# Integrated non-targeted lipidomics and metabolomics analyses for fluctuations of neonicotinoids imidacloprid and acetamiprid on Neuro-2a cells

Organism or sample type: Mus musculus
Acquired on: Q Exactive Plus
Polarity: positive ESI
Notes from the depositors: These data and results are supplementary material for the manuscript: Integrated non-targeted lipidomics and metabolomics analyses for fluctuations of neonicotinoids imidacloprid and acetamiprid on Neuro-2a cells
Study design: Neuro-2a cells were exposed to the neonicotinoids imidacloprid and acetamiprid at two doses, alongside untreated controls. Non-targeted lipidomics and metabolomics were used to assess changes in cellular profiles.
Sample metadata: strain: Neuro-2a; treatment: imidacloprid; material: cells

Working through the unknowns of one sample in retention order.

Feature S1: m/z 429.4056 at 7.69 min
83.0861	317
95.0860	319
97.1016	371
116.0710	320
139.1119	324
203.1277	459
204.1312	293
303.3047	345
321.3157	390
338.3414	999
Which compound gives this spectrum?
Ion formula probably C25H53N2O3+. This scan alone may not settle the call. (p = 0.74).
Peak assignments: 83.0861 C6H11+; 95.0860 C7H11+; 97.1016 C7H13+; 116.0710 C5H10NO2+; 139.1119 C9H15O+; 303.3047 C22H39+ (C3H14N2O3 lost); 321.3157 C22H41O+ (C3H12N2O2 lost); 338.3414 C22H44NO+ (C3H9NO2 lost)

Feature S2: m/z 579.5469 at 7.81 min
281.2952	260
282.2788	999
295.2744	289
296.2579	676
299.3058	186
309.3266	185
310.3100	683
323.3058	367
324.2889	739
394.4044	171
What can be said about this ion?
C36H71N2O3+; most likely C36H70N2O3 as [M+H]+. No structure assigned. (p = 0.78).
Peak assignments: 281.2952 C18H37N2+; 282.2788 C18H36NO+; 295.2744 C18H35N2O+; 299.3058 C18H39N2O+; 309.3266 C20H41N2+; 323.3058 C20H39N2O+; 394.4044 C26H52NO+ (C10H19NO2 lost)
Ranked candidates for C36H70N2O3 [M+H]+: CCCCCCCCCCCCCCCC(=O)NCCN(C(C)=O)C(=O)CCCCCCCCCCCCCCC (in silico): 15%; not listed: 85%

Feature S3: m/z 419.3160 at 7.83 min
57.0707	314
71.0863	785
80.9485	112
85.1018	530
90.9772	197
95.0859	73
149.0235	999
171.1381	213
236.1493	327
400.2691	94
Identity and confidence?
C26H43O4+; most likely C26H42O4 as [M+H]+. No structure assigned. Likely class: Benzene and substituted derivatives. (p = 0.88).
Peak assignments: 57.0707 C4H9+; 71.0863 C5H11+; 85.1018 C6H13+; 95.0859 C7H11+; 149.0235 C8H5O3+; 171.1381 C10H19O2+
Ranked candidates for C26H42O4 [M+H]+: Maxacalcitol, C=C1C(=CC=C2CCCC3(C)C2CCC3C(C)OCCC(C)(C)O)CC(O)CC1O: 13%; Diisononyl phthalate, CC(C)CCCCCCOC(=O)c1ccccc1C(=O)OCCCCCCC(C)C: 11%; Bis(3,5,5-trimethylhexyl) phthalate, CC(CCOC(=O)c1ccccc1C(=O)OCCC(C)CC(C)(C)C)CC(C)(C)C: 5%; Octyl decyl phthalate, CCCCCCCCCCOC(=O)c1ccccc1C(=O)OCCCCCCCC: 3%; 2-(16-methylheptadecoxycarbonyl)benzoic acid, CC(C)CCCCCCCCCCCCCCCOC(=O)c1ccccc1C(=O)O: 3%; not listed: 65%

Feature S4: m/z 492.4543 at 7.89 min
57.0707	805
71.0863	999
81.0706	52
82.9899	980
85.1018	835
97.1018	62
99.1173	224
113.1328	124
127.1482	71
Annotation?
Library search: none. No confident formula. Small ions: 127.1482 C9H19+, 113.1328 C8H17+, 99.1173 C7H15+, 97.1018 C7H13+, 85.1018 C6H13+, 81.0706 C6H9+, 71.0863 C5H11+, 57.0707 C4H9+.

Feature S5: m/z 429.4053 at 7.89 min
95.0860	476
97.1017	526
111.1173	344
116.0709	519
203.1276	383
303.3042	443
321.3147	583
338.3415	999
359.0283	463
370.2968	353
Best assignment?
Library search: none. No confident formula. Small ions: 116.0709 C5H10NO2+, 111.1173 C8H15+, 97.1017 C7H13+, 95.0860 C7H11+.

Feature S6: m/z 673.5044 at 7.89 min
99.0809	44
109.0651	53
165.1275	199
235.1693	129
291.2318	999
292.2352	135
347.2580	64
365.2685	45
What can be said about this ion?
[M+H]+ of C41H68O7; a weak lead is CCCCCc1cc(C)c(CCCCCCCCC(=O)OCC(CO)OC(=O)CCCCCCCCc2oc(CCCCC)cc2C)o1 or something close to it. Likely class: Fatty Acyls. (p = 0.52).
Peak assignments: 99.0809 C6H11O+; 109.0651 C7H9O+; 165.1275 C11H17O+; 235.1693 C15H23O2+; 291.2318 C19H31O2+; 347.2580 C22H35O3+; 365.2685 C22H37O4+
Ranked candidates for C41H68O7 [M+H]+: CCCCCc1cc(C)c(CCCCCCCCC(=O)OCC(CO)OC(=O)CCCCCCCCc2oc(CCCCC)cc2C)o1: 41%; CCCCCc1cc(C)c(CCCCCCCCC(=O)OCC(CO)OC(=O)CCCCCCCCCCc2oc(CCC)cc2C)o1: 4%; not listed: 55%

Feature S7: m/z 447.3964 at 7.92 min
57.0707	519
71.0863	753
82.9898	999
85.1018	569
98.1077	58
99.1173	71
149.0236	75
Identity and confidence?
C26H56O3P+; most likely C26H55O3P as [M+H]+. No structure assigned. (p = 0.88).
Peak assignments: 57.0707 C4H9+; 71.0863 C5H11+; 82.9898 H4O3P+; 85.1018 C6H13+; 99.1173 C7H15+
Ranked candidates for C26H55O3P [M+H]+: ditridecyl hydrogen phosphite, CCCCCCCCCCCCCOP(O)OCCCCCCCCCCCCC: 30%; bis(11-methyldodecyl) hydrogen phosphite, CC(C)CCCCCCCCCCOP(O)OCCCCCCCCCCC(C)C: 7%; octyl bis(3,5,5-trimethylhexyl) phosphite, CCCCCCCCOP(OCCC(C)CC(C)(C)C)OCCC(C)CC(C)(C)C: 4%; decyl dioctyl phosphite, CCCCCCCCCCOP(OCCCCCCCC)OCCCCCCCC: 4%; CC(C)CCCCCCCOP(OCCCCCC(C)C)OCCCCCC(C)C (in silico): 3%; not listed: 52%

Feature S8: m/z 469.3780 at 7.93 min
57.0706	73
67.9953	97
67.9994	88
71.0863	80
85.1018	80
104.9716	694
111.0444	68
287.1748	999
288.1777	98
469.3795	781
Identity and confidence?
C26H55NaO3P+; most likely C26H55O3P as [M+Na]+. No structure assigned. (p = 0.85).
Peak assignments: 57.0706 C4H9+; 71.0863 C5H11+; 85.1018 C6H13+; 104.9716 H3NaO3P+; 287.1748 C13H29NaO3P+ (C13H26 lost); 469.3795 precursor
Ranked candidates for C26H55O3P [M+Na]+: ditridecyl hydrogen phosphite, CCCCCCCCCCCCCOP(O)OCCCCCCCCCCCCC: 33%; bis(11-methyldodecyl) hydrogen phosphite, CC(C)CCCCCCCCCCOP(O)OCCCCCCCCCCC(C)C: 11%; not listed: 56%

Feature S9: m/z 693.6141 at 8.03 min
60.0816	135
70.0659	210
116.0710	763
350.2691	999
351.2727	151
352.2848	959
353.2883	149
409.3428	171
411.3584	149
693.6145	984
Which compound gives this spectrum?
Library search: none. Ranked ion formulas (unconfirmed): C42H81N2O5+ (84% of fragment height). If C42H81N2O5+: fragments: 411.3584 C24H47N2O3+, 409.3428 C24H45N2O3+, 352.2848 C21H38NO3+, 350.2691 C21H36NO3+, 116.0710 C5H10NO2+, 70.0659 C4H8N+, 60.0816 C3H10N+.

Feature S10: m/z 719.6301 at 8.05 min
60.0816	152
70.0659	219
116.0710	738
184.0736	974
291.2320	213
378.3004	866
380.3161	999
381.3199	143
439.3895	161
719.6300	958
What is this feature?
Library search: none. No confident formula. Small ions: 116.0710 C5H10NO2+, 70.0659 C4H8N+, 60.0816 C3H10N+. Possible markers: 70.0659 (proline immonium).

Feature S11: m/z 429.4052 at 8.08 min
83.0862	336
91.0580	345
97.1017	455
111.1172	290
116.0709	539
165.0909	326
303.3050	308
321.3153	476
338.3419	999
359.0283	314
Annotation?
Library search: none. Ranked ion formulas (unconfirmed): C25H53N2O3+ (77% of fragment height). Neutral losses: C3H9NO2 to 338.3419. Small ions: 116.0709 C5H10NO2+, 111.1172 C8H15+, 97.1017 C7H13+, 83.0862 C6H11+.

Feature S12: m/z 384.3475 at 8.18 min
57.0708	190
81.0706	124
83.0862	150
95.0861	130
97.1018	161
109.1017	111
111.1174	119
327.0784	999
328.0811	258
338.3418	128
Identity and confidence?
C23H46NO3+; most likely C23H45NO3 as [M+H]+. No structure assigned. This scan alone may not settle the call. (p = 0.76).
Peak assignments: 57.0708 C4H9+; 81.0706 C6H9+; 83.0862 C6H11+; 95.0861 C7H11+; 97.1018 C7H13+; 109.1017 C8H13+; 111.1174 C8H15+; 338.3418 C22H44NO+ (CH2O2 lost)

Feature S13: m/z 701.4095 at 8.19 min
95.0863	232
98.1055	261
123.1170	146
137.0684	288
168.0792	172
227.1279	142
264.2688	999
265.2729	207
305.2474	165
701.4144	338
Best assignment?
Ion formula probably C42H63KO4P+. Another ion of the same compound would help confirm this. Some main peaks are unassigned, so the spectrum may be mixed.

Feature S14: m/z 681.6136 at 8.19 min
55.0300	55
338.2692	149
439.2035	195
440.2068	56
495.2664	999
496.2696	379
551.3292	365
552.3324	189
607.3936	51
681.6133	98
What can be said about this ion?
Composition C41H81N2O5+; not identified further. This scan alone may not settle the call. Some main peaks are unassigned, so the spectrum may be mixed.

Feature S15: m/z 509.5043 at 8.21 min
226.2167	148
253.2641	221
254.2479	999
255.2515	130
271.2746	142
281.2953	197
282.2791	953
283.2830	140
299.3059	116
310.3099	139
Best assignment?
[M+H]+ of C32H64N2O2; probably N-[2-(tetradecanoylamino)ethyl]hexadecanamide, CCCCCCCCCCCCCCCC(=O)NCCNC(=O)CCCCCCCCCCCCC or a near isomer. (p = 0.78).
Peak assignments: 226.2167 C14H28NO+; 253.2641 C16H33N2+; 254.2479 C16H32NO+; 271.2746 C16H35N2O+; 281.2953 C18H37N2+; 282.2791 C18H36NO+; 299.3059 C18H39N2O+
Ranked candidates for C32H64N2O2 [M+H]+: N-[2-(tetradecanoylamino)ethyl]hexadecanamide, CCCCCCCCCCCCCCCC(=O)NCCNC(=O)CCCCCCCCCCCCC: 78%; not listed: 22%

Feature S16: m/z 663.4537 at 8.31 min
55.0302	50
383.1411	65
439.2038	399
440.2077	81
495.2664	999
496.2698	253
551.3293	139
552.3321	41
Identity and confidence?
[M+H]+ of C42H63O4P, probably Tris(2,4-di-tert-butylphenyl)phosphate, CC(C)(C)c1ccc(OP(=O)(Oc2ccc(C(C)(C)C)cc2C(C)(C)C)Oc2ccc(C(C)(C)C)cc2C(C)(C)C)c(C(C)(C)C)c1. Likely class: Organic phosphoric acids and derivatives. (p = 0.82).
Peak assignments: 383.1411 C22H24O4P+; 439.2038 C26H32O4P+; 495.2664 C30H40O4P+ (C12H24 lost); 551.3293 C34H48O4P+ (C8H16 lost)
Ranked candidates for C42H63O4P [M+H]+: Tris(2,4-di-tert-butylphenyl)phosphate, CC(C)(C)c1ccc(OP(=O)(Oc2ccc(C(C)(C)C)cc2C(C)(C)C)Oc2ccc(C(C)(C)C)cc2C(C)(C)C)c(C(C)(C)C)c1: 82%; not listed: 18%

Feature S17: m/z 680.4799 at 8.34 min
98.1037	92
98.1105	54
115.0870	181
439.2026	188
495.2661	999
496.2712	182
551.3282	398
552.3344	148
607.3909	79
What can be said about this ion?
Ion formula probably C42H67NO4P+. Another ion of the same compound would help confirm this. (p = 0.83).
Peak assignments: 495.2661 C30H40O4P+ (C12H27N lost); 551.3282 C34H48O4P+ (C8H19N lost); 607.3909 C38H56O4P+ (C4H11N lost)

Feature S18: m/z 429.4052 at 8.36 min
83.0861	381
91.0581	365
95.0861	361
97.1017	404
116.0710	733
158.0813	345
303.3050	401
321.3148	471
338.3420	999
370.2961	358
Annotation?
Ion formula probably C25H53N2O3+. This scan alone may not settle the call. (p = 0.76).
Peak assignments: 83.0861 C6H11+; 95.0861 C7H11+; 97.1017 C7H13+; 116.0710 C5H10NO2+; 158.0813 C7H12NO3+; 303.3050 C22H39+ (C3H14N2O3 lost); 321.3148 C22H41O+ (C3H12N2O2 lost); 338.3420 C22H44NO+ (C3H9NO2 lost)

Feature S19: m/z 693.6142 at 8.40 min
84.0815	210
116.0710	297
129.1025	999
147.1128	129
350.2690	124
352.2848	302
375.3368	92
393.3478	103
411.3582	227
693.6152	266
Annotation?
C42H81N2O5+; most likely C42H80N2O5 as [M+H]+. No structure assigned. Likely class: Carboxylic acids and derivatives. (p = 0.90).
Peak assignments: 84.0815 C5H10N+; 116.0710 C5H10NO2+; 129.1025 C6H13N2O+; 147.1128 C6H15N2O2+; 350.2690 C21H36NO3+; 352.2848 C21H38NO3+; 375.3368 C24H43N2O+; 393.3478 C24H45N2O2+; 411.3582 C24H47N2O3+; 693.6152 precursor
Ranked candidates for C42H80N2O5 [M+H]+: CCCCCCCCC=CCCCCCCCC(=O)OC(CCCCCCCCCC)CCCCCCCC(=O)NC(CCCN)C(=O)O: 14%; CCCCCCCCC=CCCCCCCCC(=O)OC(CCCCCCCCCCCCCCCC)CC(=O)NC(CCCN)C(=O)O (in silico): 7%; CCCCCCCCCCCCCCCC(CC(=O)NC(CCCN)C(=O)O)OC(=O)CCCCCCCCCC1CC1CCCCCC: 5%; not listed: 74%

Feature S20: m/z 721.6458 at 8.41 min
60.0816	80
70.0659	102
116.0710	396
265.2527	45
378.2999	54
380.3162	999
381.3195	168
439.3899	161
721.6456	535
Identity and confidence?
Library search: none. Ranked ion formulas (unconfirmed): C44H85N2O5+ (89% of fragment height). Small ions: 116.0710 C5H10NO2+, 70.0659 C4H8N+, 60.0816 C3H10N+.

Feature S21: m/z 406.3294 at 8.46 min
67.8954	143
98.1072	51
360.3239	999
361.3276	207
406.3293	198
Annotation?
Ion formula probably C23H45NNaO3+. This scan alone may not settle the call. (p = 0.77).
Peak assignments: 360.3239 C22H43NNaO+ (CH2O2 lost); 406.3293 precursor
Ranked candidates for C23H45NO3 [M+Na]+: Serinolamide A, CCCCCCCCCCCCCC=CCCC(=O)N(C)C(CO)COC: 19%; not listed: 81%

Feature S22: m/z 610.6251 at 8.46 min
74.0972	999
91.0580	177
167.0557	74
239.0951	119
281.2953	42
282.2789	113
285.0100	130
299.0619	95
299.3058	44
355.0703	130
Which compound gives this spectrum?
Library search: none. Ranked ion formulas (unconfirmed): C38H80N3O2+ (50% of fragment height). Small ions: 74.0972 C4H12N+.

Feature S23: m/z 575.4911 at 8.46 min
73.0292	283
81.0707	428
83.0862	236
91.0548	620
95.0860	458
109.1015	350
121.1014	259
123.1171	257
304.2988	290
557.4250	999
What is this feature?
Composition C34H68KN2O2+; not identified further. Likely class: Fatty Acyls. Another ion of the same compound would help confirm this. (p = 0.93).
Peak assignments: 73.0292 C3H5O2+; 81.0707 C6H9+; 83.0862 C6H11+; 91.0548 C7H7+; 95.0860 C7H11+; 109.1015 C8H13+; 121.1014 C9H13+

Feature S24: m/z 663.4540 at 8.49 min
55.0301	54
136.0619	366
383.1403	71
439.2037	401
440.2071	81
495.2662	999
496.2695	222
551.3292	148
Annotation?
[M+H]+ of C42H63O4P, probably Tris(2,4-di-tert-butylphenyl)phosphate, CC(C)(C)c1ccc(OP(=O)(Oc2ccc(C(C)(C)C)cc2C(C)(C)C)Oc2ccc(C(C)(C)C)cc2C(C)(C)C)c(C(C)(C)C)c1. Likely class: Organic phosphoric acids and derivatives. (p = 0.80).
Peak assignments: 383.1403 C22H24O4P+; 439.2037 C26H32O4P+; 495.2662 C30H40O4P+ (C12H24 lost); 551.3292 C34H48O4P+ (C8H16 lost)
Ranked candidates for C42H63O4P [M+H]+: Tris(2,4-di-tert-butylphenyl)phosphate, CC(C)(C)c1ccc(OP(=O)(Oc2ccc(C(C)(C)C)cc2C(C)(C)C)Oc2ccc(C(C)(C)C)cc2C(C)(C)C)c(C(C)(C)C)c1: 80%; not listed: 20%

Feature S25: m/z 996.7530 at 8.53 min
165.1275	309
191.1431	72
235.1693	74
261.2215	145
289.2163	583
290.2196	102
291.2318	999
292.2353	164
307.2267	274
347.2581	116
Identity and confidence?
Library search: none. No confident formula.

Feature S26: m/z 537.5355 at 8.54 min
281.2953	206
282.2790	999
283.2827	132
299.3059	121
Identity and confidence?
[M+H]+ of C34H68N2O2; a weak lead is N-[2-(hexadecanoylamino)ethyl]hexadecanamide, CCCCCCCCCCCCCCCC(=O)NCCNC(=O)CCCCCCCCCCCCCCC or something close to it. Likely class: Fatty Acyls. (p = 0.68).
Peak assignments: 281.2953 C18H37N2+; 282.2790 C18H36NO+; 299.3059 C18H39N2O+
Ranked candidates for C34H68N2O2 [M+H]+: N-[2-(hexadecanoylamino)ethyl]hexadecanamide, CCCCCCCCCCCCCCCC(=O)NCCNC(=O)CCCCCCCCCCCCCCC: 68%; not listed: 32%

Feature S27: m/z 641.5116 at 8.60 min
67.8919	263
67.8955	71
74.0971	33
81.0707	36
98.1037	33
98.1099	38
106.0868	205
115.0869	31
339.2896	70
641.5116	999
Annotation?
Composition C39H70NaO5+; not identified further. This scan alone may not settle the call.

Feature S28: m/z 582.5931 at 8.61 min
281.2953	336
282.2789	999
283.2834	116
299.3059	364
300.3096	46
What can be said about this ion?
Ion formula probably C36H76N3O2+. (p = 0.51).
Peak assignments: 281.2953 C18H37N2+; 282.2789 C18H36NO+; 299.3059 C18H39N2O+
Ranked candidates for C36H72N2O2 [M+NH4]+: N-[2-(hexadecanoylamino)ethyl]octadecanamide, CCCCCCCCCCCCCCCCCC(=O)NCCNC(=O)CCCCCCCCCCCCCCC: 43%; not listed: 57%

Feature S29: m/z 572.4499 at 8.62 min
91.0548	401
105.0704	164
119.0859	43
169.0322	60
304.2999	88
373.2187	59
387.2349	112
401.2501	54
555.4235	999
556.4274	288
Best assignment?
[M+NH4]+ of C36H58O2S; a weak lead is 1-dodecyl-4-(4-dodecylphenyl)sulfonylbenzene, CCCCCCCCCCCCc1ccc(S(=O)(=O)c2ccc(CCCCCCCCCCCC)cc2)cc1 or something close to it. Likely class: Benzene and substituted derivatives. (p = 0.51).
Peak assignments: 91.0548 C7H7+; 105.0704 C8H9+; 119.0859 C9H11+; 169.0322 C8H9O2S+; 304.2999 C21H38N+; 387.2349 C24H35O2S+ (C12H27N lost); 555.4235 C36H59O2S+ (NH3 lost)
Ranked candidates for C36H58O2S [M+NH4]+: 1-dodecyl-4-(4-dodecylphenyl)sulfonylbenzene, CCCCCCCCCCCCc1ccc(S(=O)(=O)c2ccc(CCCCCCCCCCCC)cc2)cc1: 32%; 1-dodecyl-3-(3-dodecylphenyl)sulfonylbenzene, CCCCCCCCCCCCc1cccc(S(=O)(=O)c2cccc(CCCCCCCCCCCC)c2)c1: 18%; not listed: 50%

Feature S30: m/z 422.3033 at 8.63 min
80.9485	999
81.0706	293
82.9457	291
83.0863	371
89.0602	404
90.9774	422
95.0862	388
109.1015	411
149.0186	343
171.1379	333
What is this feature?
Ion formula probably C23H45KNO3+. Another ion of the same compound would help confirm this. (p = 0.73).
Peak assignments: 81.0706 C6H9+; 83.0863 C6H11+; 95.0862 C7H11+; 109.1015 C8H13+; 171.1379 C10H19O2+

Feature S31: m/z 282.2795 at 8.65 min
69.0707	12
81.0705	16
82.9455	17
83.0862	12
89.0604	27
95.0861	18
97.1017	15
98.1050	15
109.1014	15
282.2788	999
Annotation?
Composition C18H36NO+; not identified further. Possibly formed in the source. (p = 0.97).
Peak assignments: 69.0707 C5H9+; 81.0705 C6H9+; 83.0862 C6H11+ (C12H25NO lost); 95.0861 C7H11+ (C11H25NO lost); 97.1017 C7H13+ (C11H23NO lost); 109.1014 C8H13+ (C10H23NO lost); 282.2788 precursor

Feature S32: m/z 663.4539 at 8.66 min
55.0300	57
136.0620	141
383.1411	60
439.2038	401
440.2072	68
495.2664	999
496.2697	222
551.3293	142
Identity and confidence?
[M+H]+ of C42H63O4P, probably Tris(2,4-di-tert-butylphenyl)phosphate, CC(C)(C)c1ccc(OP(=O)(Oc2ccc(C(C)(C)C)cc2C(C)(C)C)Oc2ccc(C(C)(C)C)cc2C(C)(C)C)c(C(C)(C)C)c1. Likely class: Organic phosphoric acids and derivatives. (p = 0.81).
Peak assignments: 383.1411 C22H24O4P+; 439.2038 C26H32O4P+; 495.2664 C30H40O4P+ (C12H24 lost); 551.3293 C34H48O4P+ (C8H16 lost)
Ranked candidates for C42H63O4P [M+H]+: Tris(2,4-di-tert-butylphenyl)phosphate, CC(C)(C)c1ccc(OP(=O)(Oc2ccc(C(C)(C)C)cc2C(C)(C)C)Oc2ccc(C(C)(C)C)cc2C(C)(C)C)c(C(C)(C)C)c1: 81%; not listed: 19%

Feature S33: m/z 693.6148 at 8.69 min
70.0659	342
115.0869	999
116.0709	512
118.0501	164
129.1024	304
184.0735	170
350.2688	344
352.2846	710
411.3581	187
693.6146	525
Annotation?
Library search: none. Ranked ion formulas (unconfirmed): C42H81N2O5+ (96% of fragment height). Small ions: 118.0501 C4H8NO3+, 116.0709 C5H10NO2+, 115.0869 C5H11N2O+, 70.0659 C4H8N+. Possible markers: 70.0659 (proline immonium).

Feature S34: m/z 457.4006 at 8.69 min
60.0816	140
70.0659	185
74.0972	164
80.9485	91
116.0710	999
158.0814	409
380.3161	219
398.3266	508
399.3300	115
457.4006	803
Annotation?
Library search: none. Ranked ion formulas (unconfirmed): C26H53N2O4+ (80% of fragment height). Small ions: 116.0710 C5H10NO2+, 74.0972 C4H12N+, 70.0659 C4H8N+, 60.0816 C3H10N+. Possible markers: 70.0659 (proline immonium).
